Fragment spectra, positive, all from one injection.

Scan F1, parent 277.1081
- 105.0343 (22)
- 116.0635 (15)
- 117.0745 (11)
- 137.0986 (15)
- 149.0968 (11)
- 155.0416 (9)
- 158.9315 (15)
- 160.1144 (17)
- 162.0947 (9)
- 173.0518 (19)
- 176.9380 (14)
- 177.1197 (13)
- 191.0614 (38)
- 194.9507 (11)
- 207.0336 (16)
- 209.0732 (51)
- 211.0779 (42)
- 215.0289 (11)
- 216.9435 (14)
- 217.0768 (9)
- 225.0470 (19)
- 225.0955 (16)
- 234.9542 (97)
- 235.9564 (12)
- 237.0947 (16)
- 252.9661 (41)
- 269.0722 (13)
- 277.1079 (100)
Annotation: Reads as inorganic or metal-containing ion. A better scan would help confirm this. Retention 233 s.

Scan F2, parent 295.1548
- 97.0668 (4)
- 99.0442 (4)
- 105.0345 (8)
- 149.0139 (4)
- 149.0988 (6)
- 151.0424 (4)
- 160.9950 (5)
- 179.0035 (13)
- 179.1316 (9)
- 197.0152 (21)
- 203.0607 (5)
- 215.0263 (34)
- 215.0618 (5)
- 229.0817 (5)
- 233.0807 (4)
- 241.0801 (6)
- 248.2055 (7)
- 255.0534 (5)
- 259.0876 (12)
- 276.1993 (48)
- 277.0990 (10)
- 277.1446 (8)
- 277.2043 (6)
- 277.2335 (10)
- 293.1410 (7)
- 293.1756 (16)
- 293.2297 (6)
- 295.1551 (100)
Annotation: Mass differences fit H2O to 277.1446, C6H10O4 to 149.0988. Fragments with one fitting formula: 97.0668 C6H9O+. Retention 237 s.

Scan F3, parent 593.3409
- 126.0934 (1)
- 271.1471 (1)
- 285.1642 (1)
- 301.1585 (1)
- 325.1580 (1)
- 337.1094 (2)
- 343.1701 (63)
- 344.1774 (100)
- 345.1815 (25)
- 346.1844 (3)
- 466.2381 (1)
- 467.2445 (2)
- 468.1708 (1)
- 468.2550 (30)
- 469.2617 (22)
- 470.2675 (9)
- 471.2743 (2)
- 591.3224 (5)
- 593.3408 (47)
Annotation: Ion C33H45N4O6+, likely [M+H]+ of C33H44N4O6; structure open. Class: Tetrapyrroles and derivatives. A better scan would help confirm this. Retention 245 s.
Peak assignments: 593.3408 C33H45N4O6+ (precursor); 469.2617 C28H37O6+ loss of C5H8N4; 344.1774 C22H22N3O+; 343.1701 C24H23O2+
Chance of each structure for C33H44N4O6 [M+H]+: CCC1=C(C)C(=O)NC1CC1=NC(=Cc2[nH]c(CC3NC(=O)C(CC)C3C)c(C)c2CCC(=O)O)C(CCC(=O)O)=C1C (in silico): 10%; CCC=C(C)C(Cc1[nH]c(C=C2N=C(CC3NC(=O)C(C)=C3CC)C(C)=C2CCC(=O)O)c(CCC(=O)O)c1C)NC=O: 3%; none of these: 87%

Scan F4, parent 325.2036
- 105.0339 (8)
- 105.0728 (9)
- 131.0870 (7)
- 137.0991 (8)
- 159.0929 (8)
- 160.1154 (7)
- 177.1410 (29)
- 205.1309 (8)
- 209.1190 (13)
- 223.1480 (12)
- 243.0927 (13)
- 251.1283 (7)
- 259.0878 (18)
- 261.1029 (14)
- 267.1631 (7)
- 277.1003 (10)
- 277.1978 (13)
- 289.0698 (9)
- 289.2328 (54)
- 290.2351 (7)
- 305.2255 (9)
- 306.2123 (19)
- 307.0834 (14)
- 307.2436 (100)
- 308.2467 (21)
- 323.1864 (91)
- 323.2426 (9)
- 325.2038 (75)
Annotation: Mass differences fit CH4S to 277.1978. Retention 241 s.

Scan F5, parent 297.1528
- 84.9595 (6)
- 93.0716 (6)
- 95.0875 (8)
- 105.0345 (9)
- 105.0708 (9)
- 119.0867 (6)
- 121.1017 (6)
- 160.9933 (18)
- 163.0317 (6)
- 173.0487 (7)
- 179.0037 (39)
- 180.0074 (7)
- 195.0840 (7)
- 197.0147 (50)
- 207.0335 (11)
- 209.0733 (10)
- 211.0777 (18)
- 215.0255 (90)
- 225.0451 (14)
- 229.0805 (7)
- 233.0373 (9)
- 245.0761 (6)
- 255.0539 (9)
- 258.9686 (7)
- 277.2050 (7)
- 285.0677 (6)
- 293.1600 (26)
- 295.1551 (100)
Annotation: Fragments with one fitting formula: 95.0875 C7H11+, 93.0716 C7H9+. Retention 234 s.

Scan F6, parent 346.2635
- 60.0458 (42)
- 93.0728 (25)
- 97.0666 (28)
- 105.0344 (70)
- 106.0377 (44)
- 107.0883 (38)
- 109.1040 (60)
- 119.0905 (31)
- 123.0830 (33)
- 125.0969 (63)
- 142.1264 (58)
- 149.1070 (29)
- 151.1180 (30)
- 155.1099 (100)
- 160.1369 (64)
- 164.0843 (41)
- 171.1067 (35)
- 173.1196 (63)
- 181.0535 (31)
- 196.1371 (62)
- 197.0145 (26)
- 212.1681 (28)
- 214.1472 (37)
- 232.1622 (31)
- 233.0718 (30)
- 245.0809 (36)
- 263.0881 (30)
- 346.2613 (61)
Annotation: Best ion formula, uncertain: C18H36NO5+. A better scan would help confirm this. Some main peaks are unassigned, so the spectrum may be mixed. Retention 243 s.

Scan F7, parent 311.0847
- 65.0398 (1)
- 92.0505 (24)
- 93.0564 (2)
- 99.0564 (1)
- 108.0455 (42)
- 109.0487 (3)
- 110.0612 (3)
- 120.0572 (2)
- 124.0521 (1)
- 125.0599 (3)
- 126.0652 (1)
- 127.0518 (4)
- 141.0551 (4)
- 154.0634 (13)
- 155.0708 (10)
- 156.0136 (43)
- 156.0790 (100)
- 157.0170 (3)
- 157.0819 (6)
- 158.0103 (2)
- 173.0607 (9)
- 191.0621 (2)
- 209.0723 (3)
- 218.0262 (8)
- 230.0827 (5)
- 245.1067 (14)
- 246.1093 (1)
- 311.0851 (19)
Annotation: [M+H]+ of C12H14N4O4S; a weak lead is Sulfadimethoxine, COc1cc(NS(=O)(=O)c2ccc(N)cc2)nc(OC)n1 or something close to it. Another ion of the same compound would help confirm this. Retention 230 s.
Peak assignments: 218.0262 C11H8NO2S+ loss of CH7N3O2; 155.0708 C8H11O3+ loss of C4H4N4OS; 108.0455 C6H6NO+; 92.0505 C6H6N+

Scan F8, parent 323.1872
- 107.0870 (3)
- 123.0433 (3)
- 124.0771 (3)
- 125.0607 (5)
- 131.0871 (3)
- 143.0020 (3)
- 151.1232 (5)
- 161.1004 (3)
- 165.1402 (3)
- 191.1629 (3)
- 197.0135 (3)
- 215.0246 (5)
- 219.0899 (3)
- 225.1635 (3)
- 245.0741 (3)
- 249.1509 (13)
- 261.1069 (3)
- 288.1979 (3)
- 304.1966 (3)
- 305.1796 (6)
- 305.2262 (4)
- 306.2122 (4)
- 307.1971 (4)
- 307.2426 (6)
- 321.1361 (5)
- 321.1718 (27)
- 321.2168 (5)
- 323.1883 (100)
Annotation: Fragments with one fitting formula: 165.1402 C10H17N2+, 107.0870 C8H11+. Tentative formulas, best first: C19H23N4O+, score 0.17. Retention 245 s.

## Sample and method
Sample origin: Homo sapiens
Acquired on: impact
Material: Urine
Method: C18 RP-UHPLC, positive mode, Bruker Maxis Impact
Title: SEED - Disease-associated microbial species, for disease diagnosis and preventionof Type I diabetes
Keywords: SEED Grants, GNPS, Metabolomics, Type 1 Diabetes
